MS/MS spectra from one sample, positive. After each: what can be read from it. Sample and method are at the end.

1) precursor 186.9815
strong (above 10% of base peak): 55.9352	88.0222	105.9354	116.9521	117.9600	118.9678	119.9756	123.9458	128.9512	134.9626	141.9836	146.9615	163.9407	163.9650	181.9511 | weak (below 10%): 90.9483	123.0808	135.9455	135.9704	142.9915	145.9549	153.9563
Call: Likely inorganic or metal-containing ion. It comes off at 9.1 min.

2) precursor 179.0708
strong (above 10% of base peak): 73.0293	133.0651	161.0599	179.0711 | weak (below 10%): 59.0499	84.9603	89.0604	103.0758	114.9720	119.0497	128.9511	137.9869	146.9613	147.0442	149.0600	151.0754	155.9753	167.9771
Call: Tentatively 4-Methoxycinnamic acid, COc1ccc(C=CC(=O)O)cc1 or a related isomer (C10H10O3, [M+H]+). It comes off at 8.7 min.
Candidates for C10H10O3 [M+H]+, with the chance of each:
- 4-Methoxycinnamic acid, COc1ccc(C=CC(=O)O)cc1 16%
- 3-Methoxycinnamic acid, COc1cccc(C=CC(=O)O)c1 4%
- other 80%
Annotated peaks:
- 59.0499: C3H7O+
- 73.0293: C3H5O2+
- 133.0651: C9H9O+ (loss of CH2O2)
- 147.0442: C9H7O2+ (loss of CH4O)
- 151.0754: C9H11O2+ (loss of CO)
- 161.0599: C10H9O2+ (loss of H2O)
- 179.0711: C10H11O3+ precursor

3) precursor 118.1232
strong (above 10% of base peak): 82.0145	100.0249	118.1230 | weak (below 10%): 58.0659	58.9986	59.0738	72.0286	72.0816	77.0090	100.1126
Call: Composition C6H16NO+; not identified further. It comes off at 0.7 min.

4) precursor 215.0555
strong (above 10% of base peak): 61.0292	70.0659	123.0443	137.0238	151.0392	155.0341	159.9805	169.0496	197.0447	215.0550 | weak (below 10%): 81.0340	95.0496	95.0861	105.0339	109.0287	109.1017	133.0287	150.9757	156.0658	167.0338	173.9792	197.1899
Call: Neutral losses: H2O to 197.0447, CH2O2 to 169.0496, C2H4O2 to 155.0341, CH2O2 + H2O to 151.0392. Small ions: 169.0496 C8H9O4+, 155.0341 C7H7O4+, 123.0443 C7H7O2+, 109.0287 C6H5O2+, 95.0496 C6H7O+, 81.0340 C5H5O+. No formula scored well. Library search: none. It comes off at 1.3 min.

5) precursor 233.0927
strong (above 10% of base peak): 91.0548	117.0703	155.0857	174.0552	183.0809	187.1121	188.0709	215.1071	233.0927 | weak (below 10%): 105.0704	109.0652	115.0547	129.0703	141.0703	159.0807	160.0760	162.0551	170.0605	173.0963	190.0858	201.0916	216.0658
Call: Ion formula probably C12H13N2O3+. It comes off at 6.8 min.
Annotated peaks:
- 91.0548: C7H7+
- 105.0704: C8H9+
- 115.0547: C9H7+
- 117.0703: C9H9+
- 129.0703: C10H9+
- 159.0807: C11H11O+ (loss of CH2N2O2)
- 160.0760: C10H10NO+ (loss of C2H3NO2)
- 162.0551: C9H8NO2+ (loss of C3H5NO)
- 170.0605: C11H8NO+ (loss of CH5NO2)
- 174.0552: C10H8NO2+ (loss of C2H5NO)
- 188.0709: C11H10NO2+ (loss of CH3NO)
- 216.0658: C12H10NO3+ (loss of NH3)
- 233.0927: C12H13N2O3+ precursor

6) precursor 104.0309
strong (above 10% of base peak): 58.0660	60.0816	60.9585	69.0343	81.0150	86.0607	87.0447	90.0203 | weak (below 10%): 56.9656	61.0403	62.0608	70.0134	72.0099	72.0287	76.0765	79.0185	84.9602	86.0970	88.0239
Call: No formula scored well. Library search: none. It comes off at 5.3 min.

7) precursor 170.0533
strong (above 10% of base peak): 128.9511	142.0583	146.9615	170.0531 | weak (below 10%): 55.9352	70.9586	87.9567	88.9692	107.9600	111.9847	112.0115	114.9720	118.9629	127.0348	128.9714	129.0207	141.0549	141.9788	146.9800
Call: Ion formula probably C8H9O4+. The selected precursor is its M+1 isotope peak. It comes off at 4.9 min.

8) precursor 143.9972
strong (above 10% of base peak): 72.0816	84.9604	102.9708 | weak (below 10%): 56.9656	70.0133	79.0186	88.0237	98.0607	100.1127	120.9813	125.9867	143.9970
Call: Likely calcium adduct ion: CaC3H6NO3+. It comes off at 2.9 min.

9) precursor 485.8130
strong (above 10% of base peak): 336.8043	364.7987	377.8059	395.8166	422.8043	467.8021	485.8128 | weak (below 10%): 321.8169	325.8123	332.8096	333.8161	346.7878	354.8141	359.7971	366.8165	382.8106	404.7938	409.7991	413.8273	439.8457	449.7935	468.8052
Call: Likely inorganic or metal-containing ion. It comes off at 9.1 min.

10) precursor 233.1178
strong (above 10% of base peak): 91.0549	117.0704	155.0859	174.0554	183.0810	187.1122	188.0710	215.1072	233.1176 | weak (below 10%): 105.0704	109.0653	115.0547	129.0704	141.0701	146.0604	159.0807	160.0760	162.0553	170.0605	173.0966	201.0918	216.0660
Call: [M+H]+ of C14H16O3; best candidate, uncertain: Dihydrokavain, COC1=CC(=O)OC(CCc2ccccc2)C1. It comes off at 6.7 min.
Candidates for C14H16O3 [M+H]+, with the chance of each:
- Dihydrokavain, COC1=CC(=O)OC(CCc2ccccc2)C1 62%
- 3-methoxy-2-(3-phenylpropyl)-2H-furan-5-one, COC1=CC(=O)OC1CCCc1ccccc1 3%
- COC1=CC(=O)C(Cc2ccccc2)C(O)C1 (in silico) 3%
- other 32%
Annotated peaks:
- 91.0549: C7H7+
- 115.0547: C9H7+
- 117.0704: C9H9+
- 129.0704: C10H9+
- 155.0859: C12H11+ (loss of C2H6O3)
- 159.0807: C11H11O+ (loss of C3H6O2)
- 173.0966: C12H13O+ (loss of C2H4O2)
- 183.0810: C13H11O+ (loss of CH6O2)
- 187.1122: C13H15O+ (loss of CH2O2)
- 201.0918: C13H13O2+ (loss of CH4O)
- 215.1072: C14H15O2+ (loss of H2O)
- 233.1176: C14H17O3+ precursor

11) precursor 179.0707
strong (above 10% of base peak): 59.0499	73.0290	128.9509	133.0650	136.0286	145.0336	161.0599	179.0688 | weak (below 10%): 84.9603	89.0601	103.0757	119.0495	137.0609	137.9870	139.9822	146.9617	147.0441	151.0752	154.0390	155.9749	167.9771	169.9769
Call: C10H11O3+; most likely C10H10O3 as [M+H]+. No structure assigned. It comes off at 7.8 min.
Annotated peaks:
- 59.0499: C3H7O+
- 73.0290: C3H5O2+
- 133.0650: C9H9O+ (loss of CH2O2)
- 147.0441: C9H7O2+ (loss of CH4O)
- 151.0752: C9H11O2+ (loss of CO)
- 161.0599: C10H9O2+ (loss of H2O)
- 179.0688: C10H11O3+ precursor

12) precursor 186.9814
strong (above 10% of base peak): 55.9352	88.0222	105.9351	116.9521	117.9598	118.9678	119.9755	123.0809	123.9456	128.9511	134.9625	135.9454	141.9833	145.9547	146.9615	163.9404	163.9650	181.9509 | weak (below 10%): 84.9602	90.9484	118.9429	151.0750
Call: Likely inorganic or metal-containing ion. It comes off at 4.6 min.

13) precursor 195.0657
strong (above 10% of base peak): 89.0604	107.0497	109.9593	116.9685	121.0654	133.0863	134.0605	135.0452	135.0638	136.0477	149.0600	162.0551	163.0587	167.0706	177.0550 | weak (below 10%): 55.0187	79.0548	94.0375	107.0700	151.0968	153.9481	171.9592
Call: Ion formula probably C10H11O4+. It comes off at 6.0 min.

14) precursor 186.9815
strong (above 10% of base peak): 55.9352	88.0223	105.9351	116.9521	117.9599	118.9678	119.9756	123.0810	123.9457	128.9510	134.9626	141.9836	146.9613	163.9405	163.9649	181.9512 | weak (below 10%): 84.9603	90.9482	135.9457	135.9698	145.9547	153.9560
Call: Likely inorganic or metal-containing ion. It comes off at 5.6 min.

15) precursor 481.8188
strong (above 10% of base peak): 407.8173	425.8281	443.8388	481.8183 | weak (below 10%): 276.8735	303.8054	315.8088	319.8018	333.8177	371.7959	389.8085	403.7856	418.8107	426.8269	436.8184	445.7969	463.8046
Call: Likely inorganic or metal-containing ion. It comes off at 9.1 min.

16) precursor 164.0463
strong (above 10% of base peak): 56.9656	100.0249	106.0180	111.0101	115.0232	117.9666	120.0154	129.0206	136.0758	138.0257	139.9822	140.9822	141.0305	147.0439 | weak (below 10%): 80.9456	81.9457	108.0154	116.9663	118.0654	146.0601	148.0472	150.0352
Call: No formula scored well. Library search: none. It comes off at 8.4 min.

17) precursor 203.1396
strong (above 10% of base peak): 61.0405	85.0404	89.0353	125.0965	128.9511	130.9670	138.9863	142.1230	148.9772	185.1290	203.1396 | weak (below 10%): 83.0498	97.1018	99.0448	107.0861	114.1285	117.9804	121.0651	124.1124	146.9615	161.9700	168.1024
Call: C9H19N2O3+; most likely C9H18N2O3 as [M+H]+. No structure assigned. It comes off at 6.1 min.
Annotated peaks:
- 83.0498: C5H7O+
- 85.0404: C3H5N2O+
- 89.0353: C2H5N2O2+
- 97.1018: C7H13+
- 99.0448: C5H7O2+
- 107.0861: C8H11+ (loss of CH8N2O3)
- 114.1285: C7H16N+ (loss of C2H3NO3)
- 121.0651: C8H9O+ (loss of CH10N2O2)
- 124.1124: C8H14N+ (loss of CH5NO3)
- 125.0965: C8H13O+ (loss of CH6N2O2)
- 142.1230: C8H16NO+ (loss of CH3NO2)
- 168.1024: C9H14NO2+ (loss of H2O + NH3)
- 185.1290: C9H17N2O2+ (loss of H2O)
- 203.1396: C9H19N2O3+ precursor

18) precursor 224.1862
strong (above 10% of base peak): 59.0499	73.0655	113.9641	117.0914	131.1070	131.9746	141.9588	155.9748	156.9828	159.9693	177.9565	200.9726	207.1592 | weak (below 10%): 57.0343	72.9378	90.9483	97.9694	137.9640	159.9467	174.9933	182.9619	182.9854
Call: C10H26NO4+; most likely C10H22O4 as [M+NH4]+. No structure assigned. Some main peaks are unassigned, so the spectrum may be mixed. It comes off at 9.0 min.

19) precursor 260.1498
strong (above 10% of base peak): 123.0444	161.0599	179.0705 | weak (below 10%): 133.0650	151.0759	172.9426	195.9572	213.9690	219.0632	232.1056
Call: Ion formula probably C12H22NO5+. It comes off at 7.8 min.
Annotated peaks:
- 123.0444: C7H7O2+
- 133.0650: C9H9O+
- 161.0599: C10H9O2+ (loss of C2H13NO3)
- 179.0705: C10H11O3+ (loss of C2H11NO2)

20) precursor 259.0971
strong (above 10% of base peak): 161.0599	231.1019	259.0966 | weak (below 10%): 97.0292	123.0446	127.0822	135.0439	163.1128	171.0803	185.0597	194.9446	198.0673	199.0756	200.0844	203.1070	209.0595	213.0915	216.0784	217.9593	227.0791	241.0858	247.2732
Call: [M+H]+ of C15H14O4, probably Yangonin, COc1ccc(C=Cc2cc(OC)cc(=O)o2)cc1. It comes off at 8.6 min.
Candidates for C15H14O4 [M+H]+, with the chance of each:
- Yangonin, COc1ccc(C=Cc2cc(OC)cc(=O)o2)cc1 83%
- other 17%
Annotated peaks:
- 97.0292: C5H5O2+
- 123.0446: C7H7O2+
- 135.0439: C8H7O2+
- 161.0599: C10H9O2+ (loss of C5H6O2)
- 171.0803: C12H11O+ (loss of C3H4O3)
- 199.0756: C13H11O2+ (loss of C2H4O2)
- 203.1070: C13H15O2+ (loss of C2O2)
- 209.0595: C14H9O2+ (loss of CH6O2)
- 213.0915: C14H13O2+ (loss of CH2O2)
- 216.0784: C13H12O3+•
- 231.1019: C14H15O3+ (loss of CO)
- 241.0858: C15H13O3+ (loss of H2O)
- 259.0966: C15H15O4+ precursor

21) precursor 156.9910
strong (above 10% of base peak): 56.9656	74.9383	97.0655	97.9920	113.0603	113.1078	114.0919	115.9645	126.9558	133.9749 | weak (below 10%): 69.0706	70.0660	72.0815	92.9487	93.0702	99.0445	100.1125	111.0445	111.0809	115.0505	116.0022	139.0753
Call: No formula scored well. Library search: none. It comes off at 4.7 min.

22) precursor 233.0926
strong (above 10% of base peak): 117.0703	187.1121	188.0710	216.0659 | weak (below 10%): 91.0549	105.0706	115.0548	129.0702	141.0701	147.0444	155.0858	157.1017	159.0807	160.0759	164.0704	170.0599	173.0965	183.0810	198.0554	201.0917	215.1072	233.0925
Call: Ion formula probably C12H13N2O3+. It comes off at 9.0 min.
Annotated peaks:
- 91.0549: C7H7+
- 117.0703: C9H9+
- 160.0759: C10H10NO+ (loss of C2H3NO2)
- 188.0710: C11H10NO2+ (loss of CH3NO)
- 198.0554: C12H8NO2+ (loss of H2O + NH3)
- 216.0659: C12H10NO3+ (loss of NH3)
- 233.0925: C12H13N2O3+ precursor

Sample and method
Species: Piper betle
Acquired on: Q Exactive
Material: stem
Title: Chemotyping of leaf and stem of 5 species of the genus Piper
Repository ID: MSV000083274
